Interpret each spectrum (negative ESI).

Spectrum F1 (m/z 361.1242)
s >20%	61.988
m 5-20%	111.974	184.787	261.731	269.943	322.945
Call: Tentative formulas, best first: C18H21N2O4S- 0.12; C14H21N2O9- 0.09. Observed at 259 s. CE 35.

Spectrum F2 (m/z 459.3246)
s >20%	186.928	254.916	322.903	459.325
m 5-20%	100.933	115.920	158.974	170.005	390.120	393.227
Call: Composition C32H43O2-; not identified further. This ion alone may not settle the call. Much of the strong signal is not assigned to this ion. The spectrum may be mixed. Observed at 259 s. CE 35.

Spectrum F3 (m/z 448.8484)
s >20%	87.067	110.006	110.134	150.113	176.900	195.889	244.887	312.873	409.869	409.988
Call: Reads as inorganic or metal-containing ion. A better scan would help confirm this. Confidence 0.78. The spectrum may be mixed. Observed at 259 s. CE 35.

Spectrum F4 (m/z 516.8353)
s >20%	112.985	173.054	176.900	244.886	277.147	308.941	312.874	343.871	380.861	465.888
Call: Reads as inorganic or metal-containing ion. Confidence 0.65. The spectrum may be mixed. Observed at 260 s. CE 35.

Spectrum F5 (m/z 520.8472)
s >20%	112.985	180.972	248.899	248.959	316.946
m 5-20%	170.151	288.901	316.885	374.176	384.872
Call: Reads as inorganic or metal-containing ion. Confidence 0.80. The spectrum may be mixed. Observed at 260 s. CE 35.

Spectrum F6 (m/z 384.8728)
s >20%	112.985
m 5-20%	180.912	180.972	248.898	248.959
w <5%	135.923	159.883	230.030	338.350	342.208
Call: Reads as inorganic or metal-containing ion. Confidence 0.80. The spectrum may be mixed. Observed at 261 s. CE 35.

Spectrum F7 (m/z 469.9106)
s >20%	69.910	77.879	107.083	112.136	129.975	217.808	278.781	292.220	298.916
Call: Reads as inorganic or metal-containing ion. Confidence 0.65. Observed at 261 s. CE 35.

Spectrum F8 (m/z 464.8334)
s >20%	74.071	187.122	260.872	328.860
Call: Reads as inorganic or metal-containing ion. Confidence 0.65. Observed at 261 s. CE 35.

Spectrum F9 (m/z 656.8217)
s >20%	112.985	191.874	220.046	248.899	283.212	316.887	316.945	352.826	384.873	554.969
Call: Reads as inorganic or metal-containing ion. Confidence 0.65. The spectrum may be mixed. Observed at 261 s. CE 35.

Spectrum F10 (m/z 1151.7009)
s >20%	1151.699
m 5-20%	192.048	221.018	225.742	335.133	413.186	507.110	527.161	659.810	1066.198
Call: Ion formula probably C57H103N2O21-. A better scan would help confirm this. Observed at 261 s. CE 35.

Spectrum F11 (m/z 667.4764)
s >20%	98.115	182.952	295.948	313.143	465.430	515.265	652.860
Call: Ion formula probably C38H67O9-. This ion alone may not settle the call. Much of the strong signal is not assigned to this ion. Observed at 262 s. CE 35.

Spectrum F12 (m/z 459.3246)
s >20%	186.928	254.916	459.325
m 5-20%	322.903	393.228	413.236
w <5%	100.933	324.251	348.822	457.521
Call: Composition C32H43O2-; not identified further. This ion alone may not settle the call. The spectrum may be mixed. Observed at 262 s. CE 35.

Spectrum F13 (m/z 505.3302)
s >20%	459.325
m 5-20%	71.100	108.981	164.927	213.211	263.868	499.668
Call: Composition C33H45O4-; not identified further. A better scan would help confirm this. Confidence 0.90. Observed at 262 s. CE 35.
Assigned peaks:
  459.325: C32H43O2- (loss of CH2O2)

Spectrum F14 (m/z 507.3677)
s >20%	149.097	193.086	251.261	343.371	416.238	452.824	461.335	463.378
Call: C30H51O6-; most likely C30H52O6 as [M-H]-. No structure assigned. A better scan would help confirm this. Confidence 0.75. Observed at 262 s. CE 35.
Assigned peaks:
  463.378: C29H51O4- (loss of CO2)
  193.086: C11H13O3-
  149.097: C10H13O-

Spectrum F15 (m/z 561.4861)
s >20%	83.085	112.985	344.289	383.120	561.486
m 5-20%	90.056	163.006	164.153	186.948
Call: Ion formula probably C36H65O4-. This ion alone may not settle the call. Much of the strong signal is not assigned to this ion. The spectrum may be mixed. Observed at 263 s. CE 35.

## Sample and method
Species: Homo sapiens
Acquired on: Obitrap ID-X Tribrid
Sample metadata: material: tibial bone; time: 2-10 days (fresh, pre-placement); clinical group: deceased body donor; method: HILIC, negative ESI, metabolomics; decomposition stage: Fresh
Title: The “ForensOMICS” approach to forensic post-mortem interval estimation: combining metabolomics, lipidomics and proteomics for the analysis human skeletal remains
